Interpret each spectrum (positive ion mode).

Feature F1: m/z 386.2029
intense [over 20%]: 70.0655 [C4H8N+]	112.0869 [C5H10N3+]	116.0707 [C5H10NO2+]	140.0684 [C5H8N4O+•]	175.1196 [C6H15N4O2+]	211.1077 [C10H15N2O3+]	271.1406 [C11H19N4O4+]	272.1706 [C11H22N5O3+]	289.1512 [C11H21N4O5+]	386.2036 [C16H28N5O6+ precursor] | moderate [5 to 20%]: 60.0561	72.0811 [C4H10N+]	84.0811 [C5H10N+]	114.0553 [C5H8NO2+]	115.0866 [C5H11N2O+]	157.1077 [C6H13N4O+]	203.1035 [C8H15N2O4+]	213.1230 [C10H17N2O3+]	252.8557	357.1894 | faint [up to 5%]: 50.9972
Best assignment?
Tentative composition C16H28N5O6+. Estimated probability 0.71. Eluted at 0.9 min.

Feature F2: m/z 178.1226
intense [over 20%]: 119.0491 [C8H7O+]	178.1226 [C11H16NO+ precursor] | moderate [5 to 20%]: 58.0656 [C3H8N+]	91.0543 [C7H7+]	128.9507	146.9612 | faint [up to 5%]: 55.9349	59.0496 [C3H7O+]	59.0734	73.0286	88.9685	107.0853	107.9501	113.9636	120.0524	125.9608	133.1012	135.9454	149.0233	153.9556	155.9746	158.9614
What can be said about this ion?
[M]+ of C11H16NO; best candidate, uncertain: trimethyl(phenacyl)azanium, C[N+](C)(C)CC(=O)c1ccccc1. Estimated probability 0.63. Eluted at 1.0 min.
Ranked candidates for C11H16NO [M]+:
- trimethyl(phenacyl)azanium, C[N+](C)(C)CC(=O)c1ccccc1, p=0.63
- not listed, p=0.37

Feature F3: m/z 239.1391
intense [over 20%]: 123.0916 [C7H11N2+]	239.1391 [C12H19N2O3+ precursor] | moderate [5 to 20%]: 89.0598	195.1238	221.0938 | faint [up to 5%]: 56.0500 [C3H6N+]	70.0655 [C4H8N+]	72.0811 [C4H10N+]	84.0809 [C5H10N+]	86.0966 [C5H12N+]	105.0335 [C7H5O+]	124.0952	129.1019 [C6H13N2O+]	130.0864 [C6H12NO2+]	133.0858	147.1132 [C6H15N2O2+]	149.1072 [C9H13N2+]	163.0754 [C10H11O2+]	167.1181 [C9H15N2O+]	179.1547	180.0996	193.1335 [C11H17N2O+]
Identity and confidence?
Ion C12H19N2O3+, likely [M+H]+ of C12H18N2O3; structure open. Estimated probability 0.71. Eluted at 0.7 min.

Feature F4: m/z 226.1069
intense [over 20%]: 126.0550 [C6H8NO2+]	226.1074 [C11H16NO4+ precursor] | moderate [5 to 20%]: 55.0548 [C4H7+]	70.0655 [C4H8N+]	72.0811 [C4H10N+]	83.0492 [C5H7O+]	84.0810 [C5H10N+]	101.0598 [C5H9O2+]	116.0706 [C5H10NO2+]	166.1065	184.9697 | faint [up to 5%]: 69.0702 [C5H9+]	86.0967 [C5H12N+]	105.0333 [C7H5O+]	120.0807 [C8H10N+]	123.0917	124.0757 [C7H10NO+]	141.1021	165.1024	168.0656 [C8H10NO3+]	209.0945	209.1283
Best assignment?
Ion C11H16NO4+, likely [M+H]+ of C11H15NO4; structure open. Estimated probability 0.84. Eluted at 0.6 min.
Ranked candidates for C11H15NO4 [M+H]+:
- 5-(3-hydroxy-2-methyl-4-oxo-1-pyridinyl)pentanoic acid, Cc1c(O)c(=O)ccn1CCCCC(=O)O, p=0.09
- Cc1cc(O)cc(=O)n1CCCCC(=O)O (in silico), p=0.05
- not listed, p=0.86

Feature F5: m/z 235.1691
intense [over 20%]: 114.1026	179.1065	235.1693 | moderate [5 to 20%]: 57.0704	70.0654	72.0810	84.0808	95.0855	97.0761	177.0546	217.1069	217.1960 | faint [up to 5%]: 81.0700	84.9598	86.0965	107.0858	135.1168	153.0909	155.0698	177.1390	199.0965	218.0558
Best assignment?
Neutral losses: C4H8 to 179.1065. Small ions: 95.0855 C7H11+, 84.0808 C5H10N+, 72.0810 C4H10N+, 70.0654 C4H8N+, 57.0704 C4H9+. Formula: undetermined. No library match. Eluted at 0.8 min.

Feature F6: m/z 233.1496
intense [over 20%]: 74.0603 [C3H8NO+]	86.0965 [C5H12N+]	132.1019 [C6H14NO2+]	187.1441 [C9H19N2O2+] | moderate [5 to 20%]: 56.0500 [C3H6N+]	84.0809 [C5H10N+]	206.0447	215.1399 [C10H19N2O3+]	216.1228 [C10H18NO4+]	217.1081	233.1503 [C10H21N2O4+ precursor] | faint [up to 5%]: 58.0657	70.0654 [C4H8N+]	72.0811	75.0637	84.0447	100.0760	101.0709	132.0115	139.0391	156.1019	174.1126 [C8H16NO3+]
Which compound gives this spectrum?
Ion C10H21N2O4+, likely [M+H]+ of C10H20N2O4; structure open. Likely class: Carboxylic acids and derivatives. Estimated probability 0.95. Eluted at 0.6 min.
Ranked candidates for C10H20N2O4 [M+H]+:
- Threonylleucine, CC(C)CC(NC(=O)C(N)C(C)O)C(=O)O, p=0.30
- Thr-Ile, CCC(C)C(NC(=O)C(N)C(C)O)C(=O)O, p=0.10
- not listed, p=0.60

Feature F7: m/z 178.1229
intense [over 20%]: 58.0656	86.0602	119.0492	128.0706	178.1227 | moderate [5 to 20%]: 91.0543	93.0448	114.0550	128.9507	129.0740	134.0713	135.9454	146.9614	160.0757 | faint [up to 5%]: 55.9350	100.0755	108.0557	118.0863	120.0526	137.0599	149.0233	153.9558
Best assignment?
Tentative composition C11H16NO+. Eluted at 0.7 min.

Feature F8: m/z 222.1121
intense [over 20%]: 55.0548 [C4H7+]	58.0656 [C3H8N+]	90.9767	101.0598 [C5H9O2+]	119.0492 [C8H7O+]	123.0916	149.0233 [C8H5O3+]	163.0389 [C9H7O3+]	176.1070 [C11H14NO+]	178.1226 [C11H16NO+]	222.1118 [C12H16NO3+ precursor] | moderate [5 to 20%]: 59.0497 [C3H7O+]	70.0654 [C4H8N+]	83.0493 [C5H7O+]	91.0540 [C7H7+]	114.1025	128.0705 [C6H10NO2+]	135.0442 [C8H7O2+]	163.1232	176.9808	177.0549 [C10H9O3+]	199.9967
Identity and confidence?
Ion C12H16NO3+, likely [M+H]+ of C12H15NO3; structure open. Estimated probability 0.90. Eluted at 0.8 min.

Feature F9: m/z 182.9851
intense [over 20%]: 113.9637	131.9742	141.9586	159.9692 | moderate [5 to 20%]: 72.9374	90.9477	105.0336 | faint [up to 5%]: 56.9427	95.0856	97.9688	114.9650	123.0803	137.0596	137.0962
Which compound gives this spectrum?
Likely inorganic or metal-containing ion. Estimated probability 0.80. Eluted at 0.8 min.

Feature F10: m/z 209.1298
intense [over 20%]: 84.9599	149.0597 [C9H9O2+]	164.0706 [C9H10NO2+]	164.1069 [C10H14NO+]	184.9691	191.1180 [C11H15N2O+]	192.1017 [C11H14NO2+]	209.1287 [C11H17N2O2+ precursor] | moderate [5 to 20%]: 84.0809 [C5H10N+]	93.0698 [C7H9+]	107.0491 [C7H7O+]	122.0599 [C7H8NO+]	125.9862	143.9970	149.1075 [C9H13N2+]	151.0392	174.9853	181.1335 [C10H17N2O+]	186.9653	192.0657	193.1053	203.9381
Annotation?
Tentative composition C11H17N2O2+. This scan alone may not settle the call. Estimated probability 0.76. Eluted at 0.9 min.

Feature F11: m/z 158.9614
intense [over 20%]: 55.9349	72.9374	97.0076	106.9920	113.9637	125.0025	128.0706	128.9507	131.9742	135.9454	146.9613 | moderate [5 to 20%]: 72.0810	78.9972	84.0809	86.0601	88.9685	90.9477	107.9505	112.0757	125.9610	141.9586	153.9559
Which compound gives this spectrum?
Likely inorganic or metal-containing ion. Estimated probability 0.80. Eluted at 0.7 min.

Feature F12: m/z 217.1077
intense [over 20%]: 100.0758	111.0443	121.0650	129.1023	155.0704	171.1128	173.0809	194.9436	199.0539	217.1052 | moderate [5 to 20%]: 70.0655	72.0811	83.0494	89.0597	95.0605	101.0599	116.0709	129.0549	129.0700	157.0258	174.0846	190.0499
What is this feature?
Small ions: 95.0605 C5H7N2+, 89.0597 C4H9O2+, 72.0811 C4H10N+, 70.0655 C4H8N+. Formula: undetermined. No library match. Eluted at 0.7 min.

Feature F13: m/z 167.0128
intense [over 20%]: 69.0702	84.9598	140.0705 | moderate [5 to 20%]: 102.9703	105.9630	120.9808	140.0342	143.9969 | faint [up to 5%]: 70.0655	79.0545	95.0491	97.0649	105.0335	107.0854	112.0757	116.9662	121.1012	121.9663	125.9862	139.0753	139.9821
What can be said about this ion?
Likely inorganic or metal-containing ion. This scan alone may not settle the call. Estimated probability 0.78. Eluted at 0.8 min.

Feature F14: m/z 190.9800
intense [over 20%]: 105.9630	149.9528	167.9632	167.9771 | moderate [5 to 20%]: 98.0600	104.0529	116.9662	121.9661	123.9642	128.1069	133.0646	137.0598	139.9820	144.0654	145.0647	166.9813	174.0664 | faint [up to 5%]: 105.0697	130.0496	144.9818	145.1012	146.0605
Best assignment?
Likely inorganic or metal-containing ion. Estimated probability 0.80. Eluted at 1.0 min.

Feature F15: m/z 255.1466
intense [over 20%]: 70.0655 [C4H8N+]	81.0337 [C5H5O+]	101.0598 [C5H9O2+]	123.0917 [C7H11N2+]	138.0549 [C7H8NO2+]	140.0818 [C6H10N3O+]	150.0912 [C9H12NO+]	156.0657 [C7H10NO3+]	195.1127 [C10H15N2O2+]	196.0965 [C10H14NO3+]	209.1287	236.1282 [C11H16N4O2+•]	238.1189 [C11H16N3O3+] | moderate [5 to 20%]: 55.0548 [C4H7+]	60.0561	84.0809 [C5H10N+]	98.0600 [C5H8NO+]	114.1028 [C5H12N3+]	116.0708 [C5H10NO2+]	209.0798 [C9H11N3O3+•]	213.9228	218.1171 [C11H14N4O+•]
Best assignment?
Ion C11H19N4O3+, likely [M+H]+ of C11H18N4O3; structure open. Estimated probability 0.75. Eluted at 0.5 min.

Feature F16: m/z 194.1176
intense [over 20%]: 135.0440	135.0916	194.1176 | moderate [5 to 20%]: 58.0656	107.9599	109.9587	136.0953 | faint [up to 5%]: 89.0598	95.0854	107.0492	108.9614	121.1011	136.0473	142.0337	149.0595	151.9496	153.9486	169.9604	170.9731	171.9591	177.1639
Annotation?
Tentative composition C11H16NO2+. Eluted at 0.7 min.

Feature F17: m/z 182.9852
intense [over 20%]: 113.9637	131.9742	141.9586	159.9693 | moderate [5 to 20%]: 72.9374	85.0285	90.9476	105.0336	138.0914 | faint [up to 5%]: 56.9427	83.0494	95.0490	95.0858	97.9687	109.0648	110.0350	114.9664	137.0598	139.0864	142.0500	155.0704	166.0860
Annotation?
Likely inorganic or metal-containing ion. Estimated probability 0.80. Eluted at 0.6 min.

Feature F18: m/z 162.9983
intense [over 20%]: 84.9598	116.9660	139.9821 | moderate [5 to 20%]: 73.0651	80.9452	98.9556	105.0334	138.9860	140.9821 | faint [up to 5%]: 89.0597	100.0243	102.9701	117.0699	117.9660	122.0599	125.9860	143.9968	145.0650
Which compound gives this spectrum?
Likely inorganic or metal-containing ion. Estimated probability 0.80. Eluted at 0.9 min.

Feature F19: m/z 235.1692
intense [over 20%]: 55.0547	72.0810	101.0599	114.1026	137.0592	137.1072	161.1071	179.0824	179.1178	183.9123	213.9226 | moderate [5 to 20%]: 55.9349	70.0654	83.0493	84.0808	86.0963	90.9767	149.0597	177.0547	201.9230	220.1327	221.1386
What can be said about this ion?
Small ions: 161.1071 C10H13N2+, 86.0963 C5H12N+, 84.0808 C5H10N+, 72.0810 C4H10N+, 70.0654 C4H8N+, 55.0547 C4H7+. Commonly read as 84.0808 (lysine or pipecolate immonium), 70.0654 (proline immonium), though other structures fit. Formula: undetermined. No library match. Eluted at 0.9 min.

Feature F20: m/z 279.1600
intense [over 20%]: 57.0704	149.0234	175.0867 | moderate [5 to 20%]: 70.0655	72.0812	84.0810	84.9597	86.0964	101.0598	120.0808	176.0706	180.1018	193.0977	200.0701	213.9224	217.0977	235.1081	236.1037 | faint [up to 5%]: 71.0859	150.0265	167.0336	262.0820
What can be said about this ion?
Small ions: 120.0808 C8H10N+, 86.0964 C5H12N+, 84.0810 C5H10N+, 72.0812 C4H10N+, 70.0655 C4H8N+, 57.0704 C4H9+. Commonly read as 86.0964 (leucine or isoleucine immonium), though other structures fit. Formula: undetermined. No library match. Eluted at 1.0 min.

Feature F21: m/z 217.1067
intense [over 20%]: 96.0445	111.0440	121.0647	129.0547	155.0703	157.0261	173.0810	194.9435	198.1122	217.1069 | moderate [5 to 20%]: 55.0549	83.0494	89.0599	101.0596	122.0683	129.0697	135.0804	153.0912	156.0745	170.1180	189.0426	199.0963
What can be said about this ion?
Tentative composition C9H14N4NaO+. Eluted at 0.9 min.

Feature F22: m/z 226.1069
intense [over 20%]: 55.0547 [C4H7+]	70.0655 [C4H8N+]	90.9767	101.0597 [C5H9O2+]	122.0965 [C8H12N+]	126.0548 [C6H8NO2+]	138.0550 [C7H8NO2+]	180.0652 [C9H10NO3+]	184.9696	207.1129	226.1073 [C11H16NO4+ precursor] | moderate [5 to 20%]: 83.0493 [C5H7O+]	84.0809 [C5H10N+]	105.0335 [C7H5O+]	107.0856 [C8H11+]	151.1233	161.1073	163.0759 [C10H11O2+]	166.0501 [C8H8NO3+]	181.1449	203.9383	208.9438
Identity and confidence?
Tentative composition C11H16NO4+. Estimated probability 0.56. Eluted at 0.7 min.

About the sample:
Species: Rattus norvegicus
Mass spectrometer: Q Exactive
Material: feces
Data set: ONR RatStudy
Keywords: Sleep Deprivation
